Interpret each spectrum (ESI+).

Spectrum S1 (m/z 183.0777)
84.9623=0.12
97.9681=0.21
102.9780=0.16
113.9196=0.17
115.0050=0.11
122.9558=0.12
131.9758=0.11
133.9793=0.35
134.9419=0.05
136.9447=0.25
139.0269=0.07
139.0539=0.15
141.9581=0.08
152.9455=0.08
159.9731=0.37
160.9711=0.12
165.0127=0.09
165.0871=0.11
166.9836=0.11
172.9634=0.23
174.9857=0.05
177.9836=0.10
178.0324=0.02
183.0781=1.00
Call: Likely inorganic or metal-containing ion. This scan alone may not settle the call. RT 2.4 min.

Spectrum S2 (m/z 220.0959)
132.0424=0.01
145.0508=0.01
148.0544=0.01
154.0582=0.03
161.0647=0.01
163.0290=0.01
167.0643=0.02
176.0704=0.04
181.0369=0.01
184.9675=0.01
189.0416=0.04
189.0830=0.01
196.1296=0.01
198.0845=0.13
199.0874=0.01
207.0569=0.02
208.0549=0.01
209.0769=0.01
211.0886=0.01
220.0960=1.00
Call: Best ion formula, uncertain: C12H14NO3+. This scan alone may not settle the call. RT 2.4 min.

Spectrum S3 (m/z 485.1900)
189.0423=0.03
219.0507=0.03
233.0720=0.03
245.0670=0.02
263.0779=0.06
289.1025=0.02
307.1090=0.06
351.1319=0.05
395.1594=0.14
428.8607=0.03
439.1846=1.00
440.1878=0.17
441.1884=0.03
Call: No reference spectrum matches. Formula candidates: C25H29N2O8+, score 0.29. Precursor loses CH2O2 to 439.1846. RT 2.4 min.

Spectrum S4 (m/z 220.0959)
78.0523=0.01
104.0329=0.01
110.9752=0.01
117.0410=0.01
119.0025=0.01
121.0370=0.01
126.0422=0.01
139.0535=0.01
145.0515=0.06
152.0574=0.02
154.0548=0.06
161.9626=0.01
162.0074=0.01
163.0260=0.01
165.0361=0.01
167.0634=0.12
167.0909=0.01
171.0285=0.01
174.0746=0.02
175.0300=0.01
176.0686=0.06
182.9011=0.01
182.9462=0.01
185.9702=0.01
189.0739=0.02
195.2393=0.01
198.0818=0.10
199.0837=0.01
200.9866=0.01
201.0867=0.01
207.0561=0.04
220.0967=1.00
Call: Best ion formula, uncertain: C12H14NO3+. This scan alone may not settle the call. RT 2.4 min.

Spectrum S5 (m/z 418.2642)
89.0588=0.05 "C4H9O2+"
133.0850=0.15 "C6H13O3+"
145.0833=0.03
177.1136=0.04
189.1138=0.03
195.1221=0.04 "C8H19O5+"
203.0665=0.02
239.1450=0.04
251.1410=0.02
253.1509=0.02
255.8762=0.02
259.1537=0.02
276.0844=0.02
292.0474=0.02
307.0877=0.03
314.1921=0.02
314.8641=0.02
332.8086=0.02
333.8649=0.04
368.8825=0.03
379.8706=0.02
400.0533=0.02
401.1826=0.02
401.2376=1.00 "C17H37O10+ (NH3 lost)"
401.3653=0.02
402.2401=0.20
407.3194=0.02
413.4916=0.02
416.2469=0.03
418.2624=0.04 "C17H40NO10+ precursor"
Call: Best ion formula, uncertain: C17H40NO10+. Another ion of the same compound would help confirm this. RT 2.4 min.

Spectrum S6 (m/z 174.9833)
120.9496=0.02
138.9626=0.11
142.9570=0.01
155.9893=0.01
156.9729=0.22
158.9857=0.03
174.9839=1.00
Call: Likely inorganic or metal-containing ion. RT 2.4 min.

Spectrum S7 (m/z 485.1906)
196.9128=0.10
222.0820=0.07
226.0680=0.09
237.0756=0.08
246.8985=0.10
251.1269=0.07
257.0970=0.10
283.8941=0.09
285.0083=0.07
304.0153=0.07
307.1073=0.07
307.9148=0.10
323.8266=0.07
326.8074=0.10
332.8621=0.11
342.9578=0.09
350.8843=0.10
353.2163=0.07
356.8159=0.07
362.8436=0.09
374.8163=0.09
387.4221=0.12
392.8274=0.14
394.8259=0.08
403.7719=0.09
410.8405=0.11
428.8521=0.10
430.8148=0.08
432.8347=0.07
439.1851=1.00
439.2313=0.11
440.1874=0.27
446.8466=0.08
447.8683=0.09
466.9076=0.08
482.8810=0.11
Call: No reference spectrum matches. Formula candidates: C29H29N2O3S+, score 0.10; C25H29N2O8+, score 0.09. Precursor loses CH2O2 to 439.1851. RT 2.4 min.

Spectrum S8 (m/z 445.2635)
87.0432=0.03 "C4H7O2+"
89.0592=0.07 "C4H9O2+"
91.0781=0.01
101.0607=0.07 "C5H9O2+"
107.0692=0.02 "C4H11O3+"
131.0729=0.02
133.0865=0.41 "C6H13O3+"
134.0890=0.03
145.0869=0.11 "C7H13O3+"
175.0997=0.02
177.1135=0.10 "C8H17O4+"
177.1395=0.02
178.1150=0.01
189.1111=0.19 "C9H17O4+"
195.1211=0.05 "C8H19O5+"
207.1229=0.02 "C9H19O5+"
215.1324=0.03
221.1354=0.03
233.1431=0.03
239.1469=0.11 "C10H23O6+"
240.1462=0.02
251.1512=0.03 "C11H23O6+"
277.1644=0.03
281.9268=0.01
283.1796=0.02
295.1751=0.03 "C13H27O7+"
313.1868=0.02
314.8344=0.02
342.3694=0.02
357.2108=0.06 "C15H33O9+ (C4H8O2 lost)"
368.8976=0.03
383.2235=0.02 "C17H35O9+ (C2H6O2 lost)"
401.2390=0.03 "C17H37O10+ (C2H4O lost)"
402.2375=0.02
404.3991=0.02
445.2639=1.00 "C19H41O11+ precursor"
Call: Tentatively OCCOCCOCCOCCOCCOCCOCCOCCOCCOCO or a related isomer (C19H40O11, [M+H]+). RT 2.5 min.

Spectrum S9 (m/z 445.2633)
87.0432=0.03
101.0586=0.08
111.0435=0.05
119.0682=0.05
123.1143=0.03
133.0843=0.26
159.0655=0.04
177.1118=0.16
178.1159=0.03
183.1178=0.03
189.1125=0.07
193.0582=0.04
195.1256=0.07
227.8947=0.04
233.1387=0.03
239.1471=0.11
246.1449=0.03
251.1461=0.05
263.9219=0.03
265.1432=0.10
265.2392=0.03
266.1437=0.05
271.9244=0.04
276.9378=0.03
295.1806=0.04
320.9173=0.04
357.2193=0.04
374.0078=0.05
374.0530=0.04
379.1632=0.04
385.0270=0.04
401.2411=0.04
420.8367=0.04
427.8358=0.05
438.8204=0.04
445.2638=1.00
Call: Best ion formula, uncertain: C19H41O11+. This scan alone may not settle the call. RT 2.5 min.

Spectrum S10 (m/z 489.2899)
87.0465=0.03
89.0600=0.10 "C4H9O2+"
133.0865=0.22 "C6H13O3+"
134.0921=0.05
157.0867=0.02 "C8H13O3+"
163.0969=0.03 "C7H15O4+"
171.1052=0.02
177.1107=0.15 "C8H17O4+"
178.1177=0.05
189.1114=0.11 "C9H17O4+"
195.1250=0.12 "C8H19O5+"
215.1249=0.05
221.1415=0.04
233.1414=0.04 "C11H21O5+"
239.1468=0.08 "C10H23O6+"
277.1739=0.02
283.1772=0.08 "C12H27O7+"
295.1717=0.05
333.8672=0.02
339.2067=0.03
341.8784=0.02
342.0794=0.03
368.9058=0.03
374.8281=0.03
392.8244=0.04
401.2409=0.04 "C17H37O10+ (C4H8O2 lost)"
409.8374=0.03
412.8333=0.03
427.2563=0.02 "C19H39O10+ (C2H6O2 lost)"
427.2873=0.02 "C20H43O9+ (CH2O3 lost)"
429.2034=0.03
445.2682=0.06 "C19H41O11+ (C2H4O lost)"
446.8637=0.03
460.8671=0.03
471.2846=0.02 "C21H43O11+ (H2O lost)"
489.2910=1.00 "C21H45O12+ precursor"
Call: C21H45O12+; most likely C21H44O12 as [M+H]+. No structure assigned. This scan alone may not settle the call. RT 2.6 min.

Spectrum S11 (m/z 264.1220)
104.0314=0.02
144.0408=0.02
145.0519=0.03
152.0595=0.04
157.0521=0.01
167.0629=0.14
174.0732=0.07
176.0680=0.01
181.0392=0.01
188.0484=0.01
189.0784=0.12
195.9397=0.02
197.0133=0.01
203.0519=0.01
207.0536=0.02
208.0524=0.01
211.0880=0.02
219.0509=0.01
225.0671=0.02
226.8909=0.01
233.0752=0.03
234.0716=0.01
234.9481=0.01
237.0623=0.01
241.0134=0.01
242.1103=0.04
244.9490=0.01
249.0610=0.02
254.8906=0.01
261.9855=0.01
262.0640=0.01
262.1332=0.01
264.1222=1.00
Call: Best ion formula, uncertain: C12H19NNaO4+. RT 2.6 min.

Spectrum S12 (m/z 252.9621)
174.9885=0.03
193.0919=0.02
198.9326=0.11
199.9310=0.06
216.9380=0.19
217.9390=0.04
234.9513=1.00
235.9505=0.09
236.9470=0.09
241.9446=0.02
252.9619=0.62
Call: Likely inorganic or metal-containing ion. RT 2.7 min.

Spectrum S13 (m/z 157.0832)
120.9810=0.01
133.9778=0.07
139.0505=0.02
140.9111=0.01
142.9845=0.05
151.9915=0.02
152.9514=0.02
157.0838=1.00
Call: Best ion formula, uncertain: C6H14NaO3+. This scan alone may not settle the call. RT 2.8 min.

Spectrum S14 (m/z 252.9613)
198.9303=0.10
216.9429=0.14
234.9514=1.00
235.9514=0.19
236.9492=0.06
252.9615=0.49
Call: Likely inorganic or metal-containing ion. RT 2.9 min.

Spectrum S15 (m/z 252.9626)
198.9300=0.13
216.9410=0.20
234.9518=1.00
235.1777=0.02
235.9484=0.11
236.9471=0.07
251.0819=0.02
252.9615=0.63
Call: Likely inorganic or metal-containing ion. RT 2.9 min.

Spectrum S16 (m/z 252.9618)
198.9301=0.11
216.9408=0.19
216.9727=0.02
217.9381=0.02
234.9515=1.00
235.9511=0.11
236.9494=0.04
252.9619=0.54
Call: Likely inorganic or metal-containing ion. RT 2.9 min.

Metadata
Organism: Homo sapiens
Instrument: maXis
Sample: method: C18 reverse phase, ESI positive, maXis; material: facial skin swab; extract: ethanol-water 1:1; clinical group: healthy
Dataset: Shiseido skin samples
Accession: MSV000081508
